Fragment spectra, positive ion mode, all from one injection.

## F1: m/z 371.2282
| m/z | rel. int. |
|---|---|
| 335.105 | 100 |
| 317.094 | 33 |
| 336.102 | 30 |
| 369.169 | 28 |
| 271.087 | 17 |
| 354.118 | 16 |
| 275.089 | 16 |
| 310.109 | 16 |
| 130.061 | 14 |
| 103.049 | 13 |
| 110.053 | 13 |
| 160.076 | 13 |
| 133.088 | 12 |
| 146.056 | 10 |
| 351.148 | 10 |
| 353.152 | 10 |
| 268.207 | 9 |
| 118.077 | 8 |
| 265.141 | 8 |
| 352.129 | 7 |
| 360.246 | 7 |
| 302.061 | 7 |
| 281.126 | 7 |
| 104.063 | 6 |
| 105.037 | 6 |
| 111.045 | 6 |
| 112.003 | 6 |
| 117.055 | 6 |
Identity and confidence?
Small ions: 112.003 C4H2NO3+, 111.045 C6H7O2+. No confident formula. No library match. Eluted at 401 s.

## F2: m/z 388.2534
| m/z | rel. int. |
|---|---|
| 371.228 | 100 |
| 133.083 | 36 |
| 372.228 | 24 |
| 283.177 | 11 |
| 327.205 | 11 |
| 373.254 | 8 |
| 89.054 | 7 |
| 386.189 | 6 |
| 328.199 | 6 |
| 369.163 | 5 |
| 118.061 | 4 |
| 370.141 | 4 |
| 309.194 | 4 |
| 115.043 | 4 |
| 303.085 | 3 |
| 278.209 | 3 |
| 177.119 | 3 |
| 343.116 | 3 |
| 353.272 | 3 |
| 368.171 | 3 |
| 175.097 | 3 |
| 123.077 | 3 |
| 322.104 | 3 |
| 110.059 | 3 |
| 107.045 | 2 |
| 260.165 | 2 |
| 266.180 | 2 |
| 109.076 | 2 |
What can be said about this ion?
Tentative formulas, best first: C20H35N3NaO3+, score 0.15. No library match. Eluted at 402 s.

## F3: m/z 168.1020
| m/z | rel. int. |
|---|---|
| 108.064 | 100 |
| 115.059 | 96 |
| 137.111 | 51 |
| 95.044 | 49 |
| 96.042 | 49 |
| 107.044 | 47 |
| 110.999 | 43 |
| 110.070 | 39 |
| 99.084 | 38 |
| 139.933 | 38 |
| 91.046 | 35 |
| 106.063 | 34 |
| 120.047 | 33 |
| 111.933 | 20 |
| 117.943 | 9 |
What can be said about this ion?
Ion formula probably C9H14NO2+. Much of the strong signal is not assigned to this ion. Eluted at 409 s.

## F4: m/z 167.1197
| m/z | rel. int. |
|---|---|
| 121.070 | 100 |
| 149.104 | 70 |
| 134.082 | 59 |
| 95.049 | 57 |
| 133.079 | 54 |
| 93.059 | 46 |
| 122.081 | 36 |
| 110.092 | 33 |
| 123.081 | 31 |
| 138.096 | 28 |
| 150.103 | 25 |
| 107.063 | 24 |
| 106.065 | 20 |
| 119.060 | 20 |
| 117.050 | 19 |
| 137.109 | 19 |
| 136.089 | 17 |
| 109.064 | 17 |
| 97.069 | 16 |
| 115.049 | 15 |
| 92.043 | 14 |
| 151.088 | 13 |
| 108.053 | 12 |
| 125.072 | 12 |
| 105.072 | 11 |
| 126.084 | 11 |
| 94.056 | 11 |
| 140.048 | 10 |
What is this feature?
Precursor loses CH2O to 137.109, C3H6 to 125.072. No confident formula. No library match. Eluted at 427 s.

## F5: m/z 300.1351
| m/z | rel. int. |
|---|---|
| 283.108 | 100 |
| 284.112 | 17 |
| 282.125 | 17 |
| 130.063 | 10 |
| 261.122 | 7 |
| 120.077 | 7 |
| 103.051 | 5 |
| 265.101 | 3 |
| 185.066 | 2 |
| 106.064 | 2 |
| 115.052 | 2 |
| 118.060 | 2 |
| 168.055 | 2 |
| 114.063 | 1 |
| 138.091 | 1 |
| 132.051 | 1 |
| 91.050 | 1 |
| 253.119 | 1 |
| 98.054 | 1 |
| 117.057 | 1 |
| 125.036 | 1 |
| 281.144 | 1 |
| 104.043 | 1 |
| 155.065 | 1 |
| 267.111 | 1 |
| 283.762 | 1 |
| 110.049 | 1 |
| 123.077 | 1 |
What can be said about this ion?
Ion C16H18N3O3+, likely [M+H]+ of C16H17N3O3; structure open. A better scan would help confirm this. Eluted at 433 s.
Chance of each structure for C16H17N3O3 [M+H]+: O=C1C2CC3(O)c4ccccc4NC3N2C(=O)C2CCCN12 (39%); none of these (61%)
Peak formulas, by exact mass: m/z 103.051 C3H7N2O2+; m/z 120.077 C3H10N3O2+; m/z 261.122 C14H17N2O3+ loss of C2HN; m/z 282.125 C16H16N3O2+ loss of H2O; m/z 283.108 C16H15N2O3+ loss of NH3

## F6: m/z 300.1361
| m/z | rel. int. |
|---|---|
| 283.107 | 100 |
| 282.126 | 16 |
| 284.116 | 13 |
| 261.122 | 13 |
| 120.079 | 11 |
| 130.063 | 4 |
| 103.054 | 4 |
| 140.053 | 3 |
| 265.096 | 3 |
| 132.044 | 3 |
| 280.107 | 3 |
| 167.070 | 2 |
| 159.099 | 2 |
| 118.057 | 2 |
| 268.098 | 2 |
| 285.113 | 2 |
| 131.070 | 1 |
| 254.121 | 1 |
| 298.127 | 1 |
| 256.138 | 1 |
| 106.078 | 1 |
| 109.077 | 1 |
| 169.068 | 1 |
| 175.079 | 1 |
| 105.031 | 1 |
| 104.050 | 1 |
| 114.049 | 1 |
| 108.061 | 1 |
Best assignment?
Ion C16H18N3O3+, likely [M+H]+ of C16H17N3O3; structure open. A better scan would help confirm this. Eluted at 434 s.
Chance of each structure for C16H17N3O3 [M+H]+: O=C1C2CC3(O)c4ccccc4NC3N2C(=O)C2CCCN12 (35%); none of these (65%)
Peak formulas, by exact mass: m/z 103.054 C8H7+; m/z 120.079 C8H10N+; m/z 261.122 C14H17N2O3+ loss of C2HN; m/z 283.107 C16H15N2O3+ loss of NH3

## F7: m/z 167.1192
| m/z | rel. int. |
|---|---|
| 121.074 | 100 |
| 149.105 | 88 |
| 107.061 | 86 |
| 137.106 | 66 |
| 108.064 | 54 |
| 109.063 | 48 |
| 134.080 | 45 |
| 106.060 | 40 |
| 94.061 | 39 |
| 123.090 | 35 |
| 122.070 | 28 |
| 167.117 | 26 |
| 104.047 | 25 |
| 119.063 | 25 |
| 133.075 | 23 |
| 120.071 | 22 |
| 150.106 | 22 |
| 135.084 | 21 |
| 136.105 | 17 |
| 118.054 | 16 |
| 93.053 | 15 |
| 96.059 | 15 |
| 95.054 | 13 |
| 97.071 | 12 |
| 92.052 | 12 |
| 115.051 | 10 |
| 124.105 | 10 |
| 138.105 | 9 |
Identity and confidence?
Ion C9H15N2O+, likely [M+H]+ of C9H14N2O; structure open. Eluted at 443 s.
Peak formulas, by exact mass: m/z 107.061 C6H7N2+ loss of C3H8O; m/z 109.063 C7H9O+ loss of C2H6N2; m/z 121.074 C7H9N2+ loss of C2H6O; m/z 123.090 C7H11N2+ loss of C2H4O; m/z 133.075 C8H9N2+ loss of CH6O; m/z 137.106 C8H13N2+ loss of CH2O; m/z 149.105 C9H13N2+ loss of H2O; m/z 167.117 C9H15N2O+ precursor

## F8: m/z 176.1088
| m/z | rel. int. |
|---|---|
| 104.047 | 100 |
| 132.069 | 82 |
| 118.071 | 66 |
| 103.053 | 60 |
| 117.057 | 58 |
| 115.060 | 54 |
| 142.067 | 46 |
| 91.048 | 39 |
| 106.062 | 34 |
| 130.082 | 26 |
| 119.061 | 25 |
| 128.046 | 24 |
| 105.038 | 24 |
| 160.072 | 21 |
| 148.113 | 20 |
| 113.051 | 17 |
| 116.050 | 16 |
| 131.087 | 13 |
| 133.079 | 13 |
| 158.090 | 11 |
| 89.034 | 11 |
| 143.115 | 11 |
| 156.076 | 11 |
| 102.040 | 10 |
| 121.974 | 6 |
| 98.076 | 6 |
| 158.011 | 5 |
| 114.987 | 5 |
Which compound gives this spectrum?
Precursor loses CO to 148.113, CH3NO to 131.087. No confident formula. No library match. Eluted at 453 s.

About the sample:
Source: Bacillus tequilensis
Mass spectrometer: micrOTOF-Q II
Preparation in this study: Cultivation in A1 liquid medium, ethyl acetate extraction, LC-MS on micrOTOF-Q II.
Strain: BRB-191
Extract: ethyl acetate
Method: micrOTOF-Q II
Medium: A1 liquid medium
Material: bacterial culture extract
Title: Marine Bacteria from Sao / Brazil
